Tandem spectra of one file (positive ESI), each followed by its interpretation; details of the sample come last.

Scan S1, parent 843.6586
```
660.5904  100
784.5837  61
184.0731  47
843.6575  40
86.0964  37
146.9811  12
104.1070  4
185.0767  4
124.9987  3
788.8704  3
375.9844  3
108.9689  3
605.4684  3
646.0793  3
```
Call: Neutral losses: C3H9N to 784.5837. Fragments with one fitting formula: 86.0964 C5H12N+. Retention time: 549 s.

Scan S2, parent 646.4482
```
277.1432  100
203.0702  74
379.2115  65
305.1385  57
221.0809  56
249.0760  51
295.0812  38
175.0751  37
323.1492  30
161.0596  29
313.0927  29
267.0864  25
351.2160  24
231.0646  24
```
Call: Unknown. Retention time: 534 s.

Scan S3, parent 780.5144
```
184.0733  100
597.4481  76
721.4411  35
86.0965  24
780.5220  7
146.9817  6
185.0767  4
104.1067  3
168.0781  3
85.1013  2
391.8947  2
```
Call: Neutral losses: C3H9N to 721.4411. Fragments with one fitting formula: 86.0965 C5H12N+. Retention time: 510 s.

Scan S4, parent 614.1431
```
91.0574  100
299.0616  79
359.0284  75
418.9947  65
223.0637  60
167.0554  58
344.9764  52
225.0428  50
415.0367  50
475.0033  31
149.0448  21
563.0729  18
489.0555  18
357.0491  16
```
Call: Reads as siloxane background ion. (p = 0.95). Retention time: 516 s.

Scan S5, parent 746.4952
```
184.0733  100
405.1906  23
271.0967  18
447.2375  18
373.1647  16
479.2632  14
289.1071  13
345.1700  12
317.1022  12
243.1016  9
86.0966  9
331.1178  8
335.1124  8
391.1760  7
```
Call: Candidate ion formulas, none certain: C39H73NO10P+ (score 0.21, explains 100%); C41H68N3O9+ (score 0.19, explains 100%). Fragments with one fitting formula: 86.0966 C5H12N+. Retention time: 545 s.

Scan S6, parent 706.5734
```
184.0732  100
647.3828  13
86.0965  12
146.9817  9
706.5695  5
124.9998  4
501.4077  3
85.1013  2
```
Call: Ion C39H81NO7P+, likely [M+H]+ of C39H80NO7P; structure open. Class: Glycerophospholipids. (p = 0.87). Retention time: 540 s.
Peak formulas, by exact mass: 706.5695: C39H81NO7P+ precursor; 124.9998: C2H6O4P+; 86.0965: C5H12N+

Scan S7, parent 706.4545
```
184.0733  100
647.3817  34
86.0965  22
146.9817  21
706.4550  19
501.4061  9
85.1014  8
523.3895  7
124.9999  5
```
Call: Neutral losses: C3H9N to 647.3817. Fragments with one fitting formula: 86.0965 C5H12N+, 85.1014 C6H13+. Retention time: 532 s.

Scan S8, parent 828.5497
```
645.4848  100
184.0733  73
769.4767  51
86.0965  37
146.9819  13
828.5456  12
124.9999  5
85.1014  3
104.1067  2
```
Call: Ion formula probably C46H80NNaO8P+. Class: Glycerophospholipids. (p = 0.63). Retention time: 559 s.
Peak formulas, by exact mass: 828.5456: C46H80NNaO8P+ precursor; 769.4767: C43H71NaO8P+ loss of C3H9N; 146.9819: C2H5NaO4P+; 86.0965: C5H12N+

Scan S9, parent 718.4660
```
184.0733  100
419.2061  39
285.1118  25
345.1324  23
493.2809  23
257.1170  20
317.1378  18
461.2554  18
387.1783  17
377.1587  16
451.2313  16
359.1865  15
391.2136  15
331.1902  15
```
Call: Candidate ion formulas, none certain: C37H69NO10P+ (score 0.59, explains 100%). Under C37H69NO10P+: peaks explained: 387.1783 C15H32O9P+, 359.1865 C21H27O5+, 331.1902 C20H27O4+, 317.1378 C18H21O5+, 285.1118 C17H17O4+, 257.1170 C16H17O3+. Retention time: 504 s.

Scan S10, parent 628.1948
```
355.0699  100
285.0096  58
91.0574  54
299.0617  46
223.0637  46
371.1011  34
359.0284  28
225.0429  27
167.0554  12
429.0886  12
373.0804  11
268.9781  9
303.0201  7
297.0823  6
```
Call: Reads as siloxane background ion. (p = 0.95). Retention time: 521 s.

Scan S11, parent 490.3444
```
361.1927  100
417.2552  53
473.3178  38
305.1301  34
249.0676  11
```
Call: Ion formula probably C29H49NO3P+. Class: Benzene and substituted derivatives. (p = 0.78). Retention time: 545 s.
Candidates for C29H45O3P [M+NH4]+, with the chance of each: 30% bis(2,4-ditert-butylphenyl) methyl phosphite, COP(Oc1ccc(C(C)(C)C)cc1C(C)(C)C)Oc1ccc(C(C)(C)C)cc1C(C)(C)C; 11% CC(C)(C)c1ccc(OP(C)(=O)Oc2ccc(C(C)(C)C)cc2C(C)(C)C)c(C(C)(C)C)c1; 59% something else
Peak formulas, by exact mass: 473.3178: C29H46O3P+ loss of NH3; 417.2552: C25H38O3P+ loss of C4H11N; 361.1927: C21H30O3P+; 305.1301: C17H22O3P+; 249.0676: C13H14O3P+

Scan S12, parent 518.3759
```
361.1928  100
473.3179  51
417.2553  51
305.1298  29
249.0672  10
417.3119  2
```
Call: Candidate ion formulas, none certain: C31H53NO3P+ (score 0.21, explains 91%). Neutral losses: C2H7N to 473.3179. Retention time: 545 s.

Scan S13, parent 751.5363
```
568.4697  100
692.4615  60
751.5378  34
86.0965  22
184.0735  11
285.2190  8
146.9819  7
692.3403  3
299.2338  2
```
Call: Neutral losses: C3H9N to 692.4615. Fragments with one fitting formula: 86.0965 C5H12N+. Retention time: 527 s.

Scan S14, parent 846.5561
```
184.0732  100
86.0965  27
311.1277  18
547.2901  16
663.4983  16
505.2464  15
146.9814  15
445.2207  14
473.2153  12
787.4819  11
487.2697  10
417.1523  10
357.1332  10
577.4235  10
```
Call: Neutral losses: C3H9N to 787.4819. Fragments with one fitting formula: 86.0965 C5H12N+. Retention time: 559 s.

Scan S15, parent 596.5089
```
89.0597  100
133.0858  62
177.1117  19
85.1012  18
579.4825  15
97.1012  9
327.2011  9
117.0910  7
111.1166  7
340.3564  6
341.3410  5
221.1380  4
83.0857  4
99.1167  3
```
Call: Tentatively CCCCCCCCCCCCCCCCCCOCCOCCOCCOCCOCCOCCOCCO or a related isomer (C32H66O8, [M+NH4]+). (p = 0.65). Retention time: 553 s.
Candidates for C32H66O8 [M+NH4]+, with the chance of each: 65% CCCCCCCCCCCCCCCCCCOCCOCCOCCOCCOCCOCCOCCO; 35% something else
Peak formulas, by exact mass: 579.4825: C32H67O8+ loss of NH3; 327.2011: C14H31O8+; 117.0910: C6H13O2+; 111.1166: C8H15+; 97.1012: C7H13+; 85.1012: C6H13+

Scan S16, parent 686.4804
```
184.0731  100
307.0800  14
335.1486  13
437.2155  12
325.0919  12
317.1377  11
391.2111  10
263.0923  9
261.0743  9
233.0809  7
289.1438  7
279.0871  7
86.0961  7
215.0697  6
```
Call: Fragments with one fitting formula: 86.0961 C5H12N+. Retention time: 549 s.

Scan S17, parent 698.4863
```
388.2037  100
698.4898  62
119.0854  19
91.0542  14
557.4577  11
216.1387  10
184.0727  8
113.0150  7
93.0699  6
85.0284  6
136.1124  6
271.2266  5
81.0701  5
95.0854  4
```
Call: Fragments with one fitting formula: 136.1124 C9H14N+, 119.0854 C9H11+, 93.0699 C7H9+, 91.0542 C7H7+, 85.0284 C4H5O2+, 81.0701 C6H9+. Retention time: 546 s.

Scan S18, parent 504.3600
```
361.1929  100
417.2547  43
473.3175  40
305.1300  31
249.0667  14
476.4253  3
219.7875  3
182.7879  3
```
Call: Candidate ion formulas, none certain: C30H51NO3P+ (score 0.20, explains 86%). Neutral losses: CH5N to 473.3175. Retention time: 545 s.

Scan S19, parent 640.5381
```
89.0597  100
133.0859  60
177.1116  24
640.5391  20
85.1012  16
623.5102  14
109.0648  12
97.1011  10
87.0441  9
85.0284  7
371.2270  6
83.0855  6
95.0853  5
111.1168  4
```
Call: Tentatively CCCCCCCCCCCCCCCCCCOCCOCCOCCOCCOCCOCCOCCOCCO or a related isomer (C34H70O9, [M+NH4]+). Class: Organooxygen compounds. (p = 0.62). Retention time: 550 s.
Candidates for C34H70O9 [M+NH4]+, with the chance of each: 62% CCCCCCCCCCCCCCCCCCOCCOCCOCCOCCOCCOCCOCCOCCO; 38% something else
Peak formulas, by exact mass: 640.5391: C34H74NO9+ precursor; 623.5102: C34H71O9+ loss of NH3; 371.2270: C16H35O9+; 111.1168: C8H15+; 109.0648: C7H9O+; 97.1011: C7H13+; 95.0853: C7H11+; 87.0441: C4H7O2+; 85.1012: C6H13+; 85.0284: C4H5O2+; 83.0855: C6H11+

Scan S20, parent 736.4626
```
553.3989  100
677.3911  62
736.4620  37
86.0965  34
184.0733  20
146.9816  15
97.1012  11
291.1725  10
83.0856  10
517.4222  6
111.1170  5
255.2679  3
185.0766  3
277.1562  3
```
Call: Ion formula probably C39H63N5NaO7+. (p = 0.57). Retention time: 495 s.
Peak formulas, by exact mass: 736.4620: C39H63N5NaO7+ precursor; 677.3911: C36H54N4NaO7+ loss of C3H9N; 291.1725: C19H24NaO+; 111.1170: C8H15+; 97.1012: C7H13+; 86.0965: C5H12N+; 83.0856: C6H11+

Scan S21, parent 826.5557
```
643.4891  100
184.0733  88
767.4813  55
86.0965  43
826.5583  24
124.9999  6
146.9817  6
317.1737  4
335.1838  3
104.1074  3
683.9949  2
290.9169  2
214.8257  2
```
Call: Neutral losses: C3H9N to 767.4813. Fragments with one fitting formula: 86.0965 C5H12N+. Retention time: 488 s.

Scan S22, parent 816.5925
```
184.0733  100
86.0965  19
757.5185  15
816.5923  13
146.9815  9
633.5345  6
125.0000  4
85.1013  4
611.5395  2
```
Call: Ion formula probably C46H84NNaO7P+. Class: Glycerophospholipids. (p = 0.57). Retention time: 519 s.
Peak formulas, by exact mass: 816.5923: C46H84NNaO7P+ precursor; 146.9815: C2H5NaO4P+; 86.0965: C5H12N+; 85.1013: C6H13+

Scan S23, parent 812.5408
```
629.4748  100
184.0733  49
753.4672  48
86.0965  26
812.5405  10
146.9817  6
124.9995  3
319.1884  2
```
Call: Ion formula C44H79NO10P+; adduct and structure open. Class: Glycerophospholipids. A better scan would help confirm this. (p = 0.92). Retention time: 495 s.
Peak formulas, by exact mass: 812.5405: C44H79NO10P+ precursor; 753.4672: C41H70O10P+ loss of C3H9N; 629.4748: C32H70O9P+; 86.0965: C5H12N+

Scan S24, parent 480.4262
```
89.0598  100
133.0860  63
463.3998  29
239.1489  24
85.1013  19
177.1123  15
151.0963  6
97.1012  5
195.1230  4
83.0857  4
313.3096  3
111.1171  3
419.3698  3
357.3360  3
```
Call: Tentatively 2-[2-[2-[2-(2-hexadecoxyethoxy)ethoxy]ethoxy]ethoxy]ethanol, CCCCCCCCCCCCCCCCOCCOCCOCCOCCOCCO or a related isomer (C26H54O6, [M+NH4]+). Class: Organooxygen compounds. (p = 0.69). Retention time: 489 s.
Candidates for C26H54O6 [M+NH4]+, with the chance of each: 69% 2-[2-[2-[2-(2-hexadecoxyethoxy)ethoxy]ethoxy]ethoxy]ethanol, CCCCCCCCCCCCCCCCOCCOCCOCCOCCOCCO; 31% something else
Peak formulas, by exact mass: 463.3998: C26H55O6+ loss of NH3; 239.1489: C10H23O6+; 195.1230: C8H19O5+; 151.0963: C6H15O4+; 97.1012: C7H13+; 85.1013: C6H13+; 83.0857: C6H11+

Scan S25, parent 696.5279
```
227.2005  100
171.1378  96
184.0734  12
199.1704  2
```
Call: Tentatively CCCCCCCCCCCC(=O)OCCOCCOCCOCCOCCOCCOCCOCCOC(=O)CCCCCCC or a related isomer (C36H70O11, [M+NH4]+). Class: Fatty Acyls. (p = 0.58). Retention time: 521 s.
Candidates for C36H70O11 [M+NH4]+, with the chance of each: 58% CCCCCCCCCCCC(=O)OCCOCCOCCOCCOCCOCCOCCOCCOC(=O)CCCCCCC; 13% CCCCCCCCCCCC(=O)OCCOCCOCCOCCOCCOCCOCCOCCOC(=O)C(CC)CCCC; 29% something else
Peak formulas, by exact mass: 227.2005: C14H27O2+; 171.1378: C10H19O2+

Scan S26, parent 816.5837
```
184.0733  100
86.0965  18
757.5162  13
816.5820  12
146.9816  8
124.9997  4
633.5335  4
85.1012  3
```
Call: Ion formula probably C46H84NNaO7P+. Class: Glycerophospholipids. (p = 0.57). Retention time: 498 s.
Peak formulas, by exact mass: 816.5820: C46H84NNaO7P+ precursor; 757.5162: C43H75NaO7P+ loss of C3H9N; 633.5335: C38H75NaO3P+; 146.9816: C2H5NaO4P+; 86.0965: C5H12N+

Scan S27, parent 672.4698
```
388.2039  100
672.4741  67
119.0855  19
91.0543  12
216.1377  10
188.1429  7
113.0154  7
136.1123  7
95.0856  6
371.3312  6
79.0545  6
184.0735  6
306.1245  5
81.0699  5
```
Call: Fragments with one fitting formula: 136.1123 C9H14N+, 119.0855 C9H11+, 95.0856 C7H11+, 91.0543 C7H7+, 81.0699 C6H9+, 79.0545 C6H7+. Retention time: 541 s.

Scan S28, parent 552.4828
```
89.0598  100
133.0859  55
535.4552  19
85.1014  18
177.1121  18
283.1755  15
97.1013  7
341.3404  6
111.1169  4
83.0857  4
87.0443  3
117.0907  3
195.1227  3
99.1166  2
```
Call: Tentatively CCCCCCCCCCCCCCCCCCOCCOCCOCCOCCOCCOCCO or a related isomer (C30H62O7, [M+NH4]+). Class: Organooxygen compounds. (p = 0.65). Retention time: 556 s.
Candidates for C30H62O7 [M+NH4]+, with the chance of each: 65% CCCCCCCCCCCCCCCCCCOCCOCCOCCOCCOCCOCCO; 35% something else
Peak formulas, by exact mass: 535.4552: C30H63O7+ loss of NH3; 283.1755: C12H27O7+; 111.1169: C8H15+; 97.1013: C7H13+; 85.1014: C6H13+; 83.0857: C6H11+

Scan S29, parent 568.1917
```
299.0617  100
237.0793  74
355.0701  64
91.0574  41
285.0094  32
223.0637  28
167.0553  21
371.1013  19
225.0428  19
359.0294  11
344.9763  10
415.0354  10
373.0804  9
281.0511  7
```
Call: Reads as siloxane background ion. (p = 0.95). Retention time: 548 s.

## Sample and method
Organism: Tunicata
Instrument: Q Exactive
Preparation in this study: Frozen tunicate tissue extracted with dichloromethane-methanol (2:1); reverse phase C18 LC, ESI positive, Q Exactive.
Run details: material: tunicate tissue; extract: dichloromethane-methanol (2:1); method: C18 reverse phase, ESI positive, Q Exactive; strain: Didemnum sp - Yellow
Study: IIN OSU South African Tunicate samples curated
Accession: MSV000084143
